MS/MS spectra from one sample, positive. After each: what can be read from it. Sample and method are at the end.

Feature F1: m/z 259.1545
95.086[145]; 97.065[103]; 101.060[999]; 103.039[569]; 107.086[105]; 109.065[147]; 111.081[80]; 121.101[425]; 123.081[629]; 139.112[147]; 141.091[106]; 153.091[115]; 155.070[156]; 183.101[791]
Best ion formula, uncertain: C13H23O5+. Retention time: 191 s.
Assigned peaks: 183.101 C10H15O3+ loss of C3H8O2; 155.070 C8H11O3+ loss of C5H12O2; 153.091 C9H13O2+ loss of C4H10O3; 141.091 C8H13O2+ loss of C5H10O3; 139.112 C9H15O+ loss of C4H8O4; 123.081 C8H11O+ loss of C5H12O4; 121.101 C9H13+ loss of C4H10O5; 111.081 C7H11O+ loss of C6H12O4; 109.065 C7H9O+ loss of C6H14O4; 107.086 C8H11+ loss of C5H12O5; 103.039 C4H7O3+ loss of C9H16O2; 101.060 C5H9O2+ loss of C8H14O3; 97.065 C6H9O+ loss of C7H14O4; 95.086 C7H11+ loss of C6H12O5

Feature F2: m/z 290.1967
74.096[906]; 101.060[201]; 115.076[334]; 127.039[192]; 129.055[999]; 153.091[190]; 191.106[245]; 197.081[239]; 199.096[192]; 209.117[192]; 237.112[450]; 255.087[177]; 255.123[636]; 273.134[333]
Best ion formula, uncertain: C14H28NO5+. Retention time: 192 s.
Assigned peaks: 209.117 C12H17O3+ loss of C2H11NO2; 191.106 C12H15O2+ loss of C2H13NO3; 153.091 C9H13O2+ loss of C5H15NO3; 129.055 C6H9O3+ loss of C8H19NO2; 127.039 C6H7O3+ loss of C8H21NO2; 115.076 C6H11O2+ loss of C8H17NO3; 101.060 C5H9O2+ loss of C9H19NO3

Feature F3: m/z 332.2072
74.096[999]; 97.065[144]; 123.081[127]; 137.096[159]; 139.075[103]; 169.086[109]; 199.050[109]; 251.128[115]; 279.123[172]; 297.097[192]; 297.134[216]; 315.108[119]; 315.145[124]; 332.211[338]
Ion formula C16H30NO6+; adduct and structure open. A better scan would help confirm this. Retention time: 193 s.
Assigned peaks: 251.128 C14H19O4+ loss of C2H11NO2; 169.086 C9H13O3+ loss of C7H17NO3; 139.075 C8H11O2+ loss of C8H19NO4; 137.096 C9H13O+ loss of C7H17NO5; 123.081 C8H11O+; 97.065 C6H9O+

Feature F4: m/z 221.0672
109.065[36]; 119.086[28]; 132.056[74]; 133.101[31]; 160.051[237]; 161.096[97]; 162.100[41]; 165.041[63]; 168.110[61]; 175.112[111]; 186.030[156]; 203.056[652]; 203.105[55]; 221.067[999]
[M+H]+ of C9H8N4O3; best candidate, uncertain: 6-propionylpteridine-2,4(1H,3H)-dione, CCC(=O)c1cnc2[nH]c(=O)[nH]c(=O)c2n1. Class: Pteridines and derivatives. Retention time: 194 s.
Assigned peaks: 221.067 precursor; 203.056 C9H7N4O2+ loss of H2O; 165.041 C6H5N4O2+ loss of C3H4O; 160.051 C8H6N3O+ loss of CH3NO2; 132.056 C7H6N3+ loss of C2H3NO3; 109.065 C7H9O+ loss of C2N4O2
Structure candidates for C9H8N4O3 [M+H]+, most likely first: 0.51 6-propionylpteridine-2,4(1H,3H)-dione, CCC(=O)c1cnc2[nH]c(=O)[nH]c(=O)c2n1; 0.49 other

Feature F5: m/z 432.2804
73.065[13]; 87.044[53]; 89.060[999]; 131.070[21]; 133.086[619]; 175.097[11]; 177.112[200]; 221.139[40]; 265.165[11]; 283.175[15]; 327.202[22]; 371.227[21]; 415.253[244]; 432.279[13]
[M+NH4]+ of C18H38O10, probably Nonaethylene glycol, OCCOCCOCCOCCOCCOCCOCCOCCOCCO. Retention time: 196 s.
Assigned peaks: 432.279 precursor; 415.253 C18H39O10+ loss of NH3; 177.112 C8H17O4+; 133.086 C6H13O3+; 89.060 C4H9O2+; 87.044 C4H7O2+
Structure candidates for C18H38O10 [M+NH4]+, most likely first: 0.88 Nonaethylene glycol, OCCOCCOCCOCCOCCOCCOCCOCCOCCO; 0.12 other

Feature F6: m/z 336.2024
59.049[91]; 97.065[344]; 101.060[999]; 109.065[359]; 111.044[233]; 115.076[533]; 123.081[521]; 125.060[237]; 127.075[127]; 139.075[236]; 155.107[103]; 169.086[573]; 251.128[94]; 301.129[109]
Ion C15H30NO7+, likely [M+NH4]+ of C15H26O7; structure open. Retention time: 197 s.
Assigned peaks: 251.128 C14H19O4+ loss of CH11NO3; 169.086 C9H13O3+ loss of C6H17NO4; 155.107 C9H15O2+ loss of C6H15NO5; 139.075 C8H11O2+ loss of C7H19NO5; 127.075 C7H11O2+; 125.060 C7H9O2+; 123.081 C8H11O+; 115.076 C6H11O2+; 111.044 C6H7O2+; 109.065 C7H9O+; 101.060 C5H9O2+; 97.065 C6H9O+; 59.049 C3H7O+

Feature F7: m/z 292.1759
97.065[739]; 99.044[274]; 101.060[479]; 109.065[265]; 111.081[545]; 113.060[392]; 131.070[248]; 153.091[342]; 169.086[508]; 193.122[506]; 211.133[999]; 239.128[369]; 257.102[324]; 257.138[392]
Best ion formula, uncertain: C13H26NO6+. Retention time: 199 s.
Assigned peaks: 257.138 C13H21O5+ loss of H2O + NH3; 239.128 C13H19O4+ loss of 2 H2O + NH3; 211.133 C12H19O3+ loss of CH7NO3; 193.122 C12H17O2+ loss of CH9NO4; 153.091 C9H13O2+ loss of C4H13NO4; 131.070 C6H11O3+ loss of C7H15NO3; 113.060 C6H9O2+ loss of C7H17NO4; 111.081 C7H11O+ loss of C6H15NO5; 109.065 C7H9O+ loss of C6H17NO5; 101.060 C5H9O2+ loss of C8H17NO4; 99.044 C5H7O2+ loss of C8H19NO4; 97.065 C6H9O+ loss of C7H17NO5

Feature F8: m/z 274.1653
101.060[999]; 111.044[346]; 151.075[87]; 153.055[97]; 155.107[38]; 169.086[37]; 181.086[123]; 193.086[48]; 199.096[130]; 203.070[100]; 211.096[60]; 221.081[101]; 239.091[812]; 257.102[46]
Best ion formula, uncertain: C13H24NO5+. Retention time: 204 s.
Assigned peaks: 211.096 C11H15O4+ loss of C2H9NO; 199.096 C10H15O4+ loss of C3H9NO; 193.086 C11H13O3+ loss of C2H11NO2; 181.086 C10H13O3+ loss of C3H11NO2; 111.044 C6H7O2+ loss of C7H17NO3; 101.060 C5H9O2+ loss of C8H15NO3

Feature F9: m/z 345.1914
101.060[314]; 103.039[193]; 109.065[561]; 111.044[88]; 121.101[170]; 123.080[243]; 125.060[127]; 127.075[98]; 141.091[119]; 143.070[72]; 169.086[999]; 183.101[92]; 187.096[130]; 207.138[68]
Ion C17H29O7+, likely [M+H]+ of C17H28O7; structure open. Retention time: 207 s.
Assigned peaks: 207.138 C13H19O2+ loss of C4H10O5; 187.096 C9H15O4+ loss of C8H14O3; 183.101 C10H15O3+ loss of C7H14O4; 169.086 C9H13O3+ loss of C8H16O4; 143.070 C7H11O3+; 141.091 C8H13O2+; 127.075 C7H11O2+; 125.060 C7H9O2+; 123.080 C8H11O+; 121.101 C9H13+; 111.044 C6H7O2+; 109.065 C7H9O+; 103.039 C4H7O3+; 101.060 C5H9O2+

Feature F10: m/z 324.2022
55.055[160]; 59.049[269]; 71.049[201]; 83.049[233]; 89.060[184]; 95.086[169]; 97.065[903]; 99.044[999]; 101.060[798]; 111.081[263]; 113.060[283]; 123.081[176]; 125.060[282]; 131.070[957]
Ion C14H30NO7+, likely [M+NH4]+ of C14H26O7; structure open. Retention time: 208 s.
Assigned peaks: 131.070 C6H11O3+ loss of C8H19NO4; 125.060 C7H9O2+ loss of C7H21NO5; 123.081 C8H11O+; 113.060 C6H9O2+; 111.081 C7H11O+; 101.060 C5H9O2+; 99.044 C5H7O2+; 97.065 C6H9O+; 95.086 C7H11+; 89.060 C4H9O2+; 83.049 C5H7O+; 71.049 C4H7O+; 59.049 C3H7O+; 55.055 C4H7+

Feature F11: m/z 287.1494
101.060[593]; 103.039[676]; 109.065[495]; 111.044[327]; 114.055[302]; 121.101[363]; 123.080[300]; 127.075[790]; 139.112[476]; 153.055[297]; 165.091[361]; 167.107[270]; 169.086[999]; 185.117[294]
Ion C14H23O6+, likely [M+H]+ of C14H22O6; structure open. Retention time: 212 s.
Assigned peaks: 185.117 C10H17O3+ loss of C4H6O3; 169.086 C9H13O3+ loss of C5H10O3; 167.107 C10H15O2+ loss of C4H8O4; 165.091 C10H13O2+ loss of C4H10O4; 153.055 C8H9O3+ loss of C6H14O3; 139.112 C9H15O+ loss of C5H8O5; 127.075 C7H11O2+ loss of C7H12O4; 123.080 C8H11O+ loss of C6H12O5; 121.101 C9H13+ loss of C5H10O6; 111.044 C6H7O2+ loss of C8H16O4; 109.065 C7H9O+ loss of C7H14O5; 103.039 C4H7O3+ loss of C10H16O3; 101.060 C5H9O2+ loss of C9H14O4

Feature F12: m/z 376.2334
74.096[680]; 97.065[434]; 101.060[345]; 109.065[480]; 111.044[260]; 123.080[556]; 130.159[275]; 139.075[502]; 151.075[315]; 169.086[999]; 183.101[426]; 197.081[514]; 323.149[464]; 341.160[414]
Best ion formula, uncertain: C18H34NO7+. Retention time: 216 s.
Assigned peaks: 197.081 C10H13O4+ loss of C8H21NO3; 183.101 C10H15O3+ loss of C8H19NO4; 169.086 C9H13O3+; 151.075 C9H11O2+; 139.075 C8H11O2+; 123.080 C8H11O+; 111.044 C6H7O2+; 109.065 C7H9O+; 101.060 C5H9O2+; 97.065 C6H9O+

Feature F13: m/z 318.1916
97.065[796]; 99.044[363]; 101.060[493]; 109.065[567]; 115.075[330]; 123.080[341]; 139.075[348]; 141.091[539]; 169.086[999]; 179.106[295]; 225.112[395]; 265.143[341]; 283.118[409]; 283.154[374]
Ion C15H28NO6+, likely [M+NH4]+ of C15H24O6; structure open. Retention time: 218 s.
Assigned peaks: 283.154 C15H23O5+ loss of H2O + NH3; 265.143 C15H21O4+ loss of 2 H2O + NH3; 225.112 C12H17O4+ loss of C3H11NO2; 169.086 C9H13O3+ loss of C6H15NO3; 141.091 C8H13O2+ loss of C7H15NO4; 139.075 C8H11O2+ loss of C7H17NO4; 123.080 C8H11O+ loss of C7H17NO5; 115.075 C6H11O2+; 109.065 C7H9O+; 101.060 C5H9O2+; 99.044 C5H7O2+; 97.065 C6H9O+

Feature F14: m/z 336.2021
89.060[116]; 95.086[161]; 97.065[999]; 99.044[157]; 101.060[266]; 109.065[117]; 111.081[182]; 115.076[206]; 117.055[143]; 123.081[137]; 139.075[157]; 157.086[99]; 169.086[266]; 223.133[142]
Ion C15H30NO7+, likely [M+NH4]+ of C15H26O7; structure open. Retention time: 220 s.
Assigned peaks: 223.133 C13H19O3+ loss of C2H11NO4; 169.086 C9H13O3+ loss of C6H17NO4; 157.086 C8H13O3+ loss of C7H17NO4; 139.075 C8H11O2+ loss of C7H19NO5; 123.081 C8H11O+; 117.055 C5H9O3+; 115.076 C6H11O2+; 111.081 C7H11O+; 109.065 C7H9O+; 101.060 C5H9O2+; 99.044 C5H7O2+; 97.065 C6H9O+; 95.086 C7H11+; 89.060 C4H9O2+

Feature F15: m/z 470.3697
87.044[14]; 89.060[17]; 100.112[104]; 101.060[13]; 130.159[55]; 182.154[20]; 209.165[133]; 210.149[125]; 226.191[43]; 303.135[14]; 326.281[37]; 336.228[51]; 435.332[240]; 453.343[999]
[M+NH4]+ of C24H44N4O4; best candidate, uncertain: O=C1CCCCC(=O)NCCCCCCNC(=O)CCCCC(=O)NCCCCCCN1. Class: Lactams. Retention time: 222 s.
Assigned peaks: 453.343 C24H45N4O4+ loss of NH3; 435.332 C24H43N4O3+ loss of H2O + NH3; 226.191 C12H24N3O+; 210.149 C12H20NO2+; 209.165 C12H21N2O+; 130.159 C8H20N+; 100.112 C6H14N+
Structure candidates for C24H44N4O4 [M+NH4]+, most likely first: 0.67 O=C1CCCCC(=O)NCCCCCCNC(=O)CCCCC(=O)NCCCCCCN1; 0.33 other

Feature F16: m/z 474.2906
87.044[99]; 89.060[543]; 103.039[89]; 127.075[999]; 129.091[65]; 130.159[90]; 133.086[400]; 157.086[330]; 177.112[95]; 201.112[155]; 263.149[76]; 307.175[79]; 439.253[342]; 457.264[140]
Ion C20H44NO11+, likely [M+NH4]+ of C20H40O11; structure open. A better scan would help confirm this. Retention time: 222 s.
Assigned peaks: 457.264 C20H41O11+ loss of NH3; 439.253 C20H39O10+ loss of H2O + NH3; 201.112 C10H17O4+; 177.112 C8H17O4+; 157.086 C8H13O3+; 133.086 C6H13O3+; 129.091 C7H13O2+; 127.075 C7H11O2+; 103.039 C4H7O3+; 89.060 C4H9O2+; 87.044 C4H7O2+

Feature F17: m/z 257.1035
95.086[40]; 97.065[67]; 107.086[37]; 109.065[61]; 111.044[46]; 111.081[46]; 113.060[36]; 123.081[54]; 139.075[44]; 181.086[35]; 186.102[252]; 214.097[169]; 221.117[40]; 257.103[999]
[M+H]+ of C13H12N4O2; a weak lead is Lumiflavin, Cc1cc2nc3c(O)nc(=O)nc-3n(C)c2cc1C or something close to it. Retention time: 223 s.
Assigned peaks: 257.103 precursor; 214.097 C12H12N3O+ loss of HNCO; 186.102 C11H12N3+ loss of C2HNO2; 113.060 C6H9O2+ loss of C7H4N4; 111.044 C6H7O2+ loss of C7H6N4; 109.065 C7H9O+ loss of C6H4N4O; 97.065 C6H9O+ loss of C7H4N4O
Structure candidates for C13H12N4O2 [M+H]+, most likely first: 0.42 Lumiflavin, Cc1cc2nc3c(O)nc(=O)nc-3n(C)c2cc1C; 0.58 other

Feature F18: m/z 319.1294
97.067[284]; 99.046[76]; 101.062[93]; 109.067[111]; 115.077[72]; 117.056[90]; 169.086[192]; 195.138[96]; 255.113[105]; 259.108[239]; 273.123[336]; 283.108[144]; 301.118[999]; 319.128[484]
Ion C16H19N2O5+, likely [M+H]+ of C16H18N2O5; structure open. Retention time: 225 s.
Assigned peaks: 319.128 precursor; 301.118 C16H17N2O4+ loss of H2O; 283.108 C16H15N2O3+ loss of 2 H2O; 273.123 C15H17N2O3+ loss of CH2O2; 259.108 C14H15N2O3+ loss of C2H4O2; 255.113 C15H15N2O2+ loss of CH2O2 + H2O; 169.086 C9H13O3+ loss of C7H6N2O2

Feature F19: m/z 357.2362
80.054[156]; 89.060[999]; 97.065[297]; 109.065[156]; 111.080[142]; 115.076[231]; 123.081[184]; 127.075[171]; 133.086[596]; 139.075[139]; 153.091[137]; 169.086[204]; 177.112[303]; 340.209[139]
Losses from the precursor: NH3 to 340.209. Low-mass fragments fit 127.075 C7H11O2+, 123.081 C8H11O+, 115.076 C6H11O2+, 111.080 C7H11O+, 109.065 C7H9O+, 97.065 C6H9O+, 89.060 C4H9O2+. Possible markers: 89.060 (polyethylene glycol unit). Retention time: 226 s.

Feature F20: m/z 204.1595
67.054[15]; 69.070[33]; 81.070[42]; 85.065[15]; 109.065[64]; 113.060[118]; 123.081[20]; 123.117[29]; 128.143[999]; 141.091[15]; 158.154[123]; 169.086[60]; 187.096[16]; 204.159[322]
[M+H]+ of C10H21NO3; best candidate, uncertain: 3-amino-2-hydroxydecanoic acid, CCCCCCCC(N)C(O)C(=O)O. Retention time: 228 s.
Assigned peaks: 204.159 precursor; 158.154 C9H20NO+ loss of CH2O2; 128.143 C8H18N+ loss of C2H4O3; 109.065 C7H9O+ loss of C3H13NO2; 81.070 C6H9+ loss of C4H13NO3
Structure candidates for C10H21NO3 [M+H]+, most likely first: 0.62 3-amino-2-hydroxydecanoic acid, CCCCCCCC(N)C(O)C(=O)O; 0.38 other

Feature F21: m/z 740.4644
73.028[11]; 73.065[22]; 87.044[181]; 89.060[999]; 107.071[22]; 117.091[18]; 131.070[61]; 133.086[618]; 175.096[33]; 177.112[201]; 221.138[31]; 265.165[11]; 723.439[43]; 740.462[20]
[M+NH4]+ of C32H66O17, probably HO-PEG16-OH, OCCOCCOCCOCCOCCOCCOCCOCCOCCOCCOCCOCCOCCOCCOCCOCCO. Retention time: 228 s.
Assigned peaks: 740.462 precursor; 723.439 C32H67O17+ loss of NH3; 177.112 C8H17O4+; 133.086 C6H13O3+; 131.070 C6H11O3+; 89.060 C4H9O2+; 87.044 C4H7O2+
Structure candidates for C32H66O17 [M+NH4]+, most likely first: 0.84 HO-PEG16-OH, OCCOCCOCCOCCOCCOCCOCCOCCOCCOCCOCCOCCOCCOCCOCCOCCO; 0.16 other

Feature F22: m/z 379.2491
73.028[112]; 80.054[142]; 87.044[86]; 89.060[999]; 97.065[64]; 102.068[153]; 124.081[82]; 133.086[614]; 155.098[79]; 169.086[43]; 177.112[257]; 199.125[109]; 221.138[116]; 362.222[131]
Best ion formula, uncertain: C22H35O5+. Retention time: 228 s.
Assigned peaks: 169.086 C9H13O3+; 97.065 C6H9O+; 87.044 C4H7O2+; 73.028 C3H5O2+

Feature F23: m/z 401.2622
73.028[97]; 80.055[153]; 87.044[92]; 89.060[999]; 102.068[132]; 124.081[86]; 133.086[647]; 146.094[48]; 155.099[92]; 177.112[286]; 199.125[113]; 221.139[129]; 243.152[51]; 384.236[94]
Low-mass fragments fit 133.086 C6H13O3+, 89.060 C4H9O2+, 87.044 C4H7O2+, 73.028 C3H5O2+. Possible markers: 133.086 (polyethylene glycol unit), 89.060 (polyethylene glycol unit). Retention time: 231 s.

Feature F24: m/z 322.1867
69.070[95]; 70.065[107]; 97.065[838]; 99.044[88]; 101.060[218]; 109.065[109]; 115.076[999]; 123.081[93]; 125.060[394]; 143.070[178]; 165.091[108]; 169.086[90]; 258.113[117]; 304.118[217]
Ion C14H28NO7+, likely [M+NH4]+ of C14H24O7; structure open. Retention time: 231 s.
Assigned peaks: 169.086 C9H13O3+ loss of C5H15NO4; 165.091 C10H13O2+ loss of C4H15NO5; 143.070 C7H11O3+ loss of C7H17NO4; 125.060 C7H9O2+ loss of C7H19NO5; 123.081 C8H11O+ loss of C6H17NO6; 115.076 C6H11O2+; 109.065 C7H9O+; 101.060 C5H9O2+; 99.044 C5H7O2+; 97.065 C6H9O+; 69.070 C5H9+

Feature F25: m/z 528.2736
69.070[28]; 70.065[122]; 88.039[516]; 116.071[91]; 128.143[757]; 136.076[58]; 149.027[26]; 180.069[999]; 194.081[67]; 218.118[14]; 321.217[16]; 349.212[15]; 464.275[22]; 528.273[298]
Best ion formula, uncertain: C25H42N3O7S+. Retention time: 233 s.
Assigned peaks: 528.273 precursor; 194.081 C10H12NO3+; 180.069 C6H14NO3S+; 136.076 C8H10NO+; 128.143 C8H18N+; 116.071 C5H10NO2+; 88.039 C3H6NO2+; 70.065 C4H8N+

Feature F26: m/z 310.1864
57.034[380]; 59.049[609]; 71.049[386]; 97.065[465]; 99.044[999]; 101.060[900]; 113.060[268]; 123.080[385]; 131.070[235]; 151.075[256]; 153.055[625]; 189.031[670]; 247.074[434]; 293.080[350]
Best ion formula, uncertain: C13H28NO7+. Retention time: 236 s.
Assigned peaks: 153.055 C8H9O3+ loss of C5H19NO4; 151.075 C9H11O2+ loss of C4H17NO5; 131.070 C6H11O3+ loss of C7H17NO4; 123.080 C8H11O+ loss of C5H17NO6; 113.060 C6H9O2+ loss of C7H19NO5; 101.060 C5H9O2+; 99.044 C5H7O2+; 97.065 C6H9O+; 71.049 C4H7O+; 59.049 C3H7O+; 57.034 C3H5O+

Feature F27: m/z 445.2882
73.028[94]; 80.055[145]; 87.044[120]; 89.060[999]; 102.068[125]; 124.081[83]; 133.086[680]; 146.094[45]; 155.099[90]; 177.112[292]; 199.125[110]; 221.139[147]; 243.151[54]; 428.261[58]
Low-mass fragments fit 89.060 C4H9O2+, 87.044 C4H7O2+, 73.028 C3H5O2+. Possible markers: 89.060 (polyethylene glycol unit). Retention time: 237 s.

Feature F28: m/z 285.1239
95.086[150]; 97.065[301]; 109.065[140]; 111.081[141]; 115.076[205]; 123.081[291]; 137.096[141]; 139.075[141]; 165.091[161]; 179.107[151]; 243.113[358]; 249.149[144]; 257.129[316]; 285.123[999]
Ion formula C16H17N2O3+; adduct and structure open. A better scan would help confirm this. Retention time: 238 s.
Assigned peaks: 285.123 precursor; 257.129 C15H17N2O2+ loss of CO; 243.113 C14H15N2O2+ loss of C2H2O; 165.091 C10H13O2+ loss of C6H4N2O; 139.075 C8H11O2+ loss of C8H6N2O; 137.096 C9H13O+ loss of C7H4N2O2; 123.081 C8H11O+ loss of C8H6N2O2; 115.076 C6H11O2+ loss of C10H6N2O; 111.081 C7H11O+ loss of C9H6N2O2; 109.065 C7H9O+ loss of C9H8N2O2; 97.065 C6H9O+ loss of C10H8N2O2; 95.086 C7H11+ loss of C9H6N2O3

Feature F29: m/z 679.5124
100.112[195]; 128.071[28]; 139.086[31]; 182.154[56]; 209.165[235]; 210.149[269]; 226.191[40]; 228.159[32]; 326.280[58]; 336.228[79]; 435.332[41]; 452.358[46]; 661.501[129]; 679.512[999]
[M+H]+ of C36H66N6O6; a weak lead is O=C1CCCCC(=O)NCCCCCCNC(=O)CCCCC(=O)NCCCCCCNC(=O)CCCCC(=O)NCCCCCCN1 or something close to it. Retention time: 241 s.
Assigned peaks: 679.512 precursor; 661.501 C36H65N6O5+ loss of H2O; 452.358 C24H46N5O3+; 435.332 C24H43N4O3+; 336.228 C18H30N3O3+; 326.280 C18H36N3O2+; 228.159 C12H22NO3+; 226.191 C12H24N3O+; 210.149 C12H20NO2+; 209.165 C12H21N2O+; 182.154 C11H20NO+; 139.086 C7H11N2O+; 128.071 C6H10NO2+; 100.112 C6H14N+
Structure candidates for C36H66N6O6 [M+H]+, most likely first: 0.35 O=C1CCCCC(=O)NCCCCCCNC(=O)CCCCC(=O)NCCCCCCNC(=O)CCCCC(=O)NCCCCCCN1; 0.65 other

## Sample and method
Study organism: Cyanobacteria
Acquired on: Q Exactive
Preparation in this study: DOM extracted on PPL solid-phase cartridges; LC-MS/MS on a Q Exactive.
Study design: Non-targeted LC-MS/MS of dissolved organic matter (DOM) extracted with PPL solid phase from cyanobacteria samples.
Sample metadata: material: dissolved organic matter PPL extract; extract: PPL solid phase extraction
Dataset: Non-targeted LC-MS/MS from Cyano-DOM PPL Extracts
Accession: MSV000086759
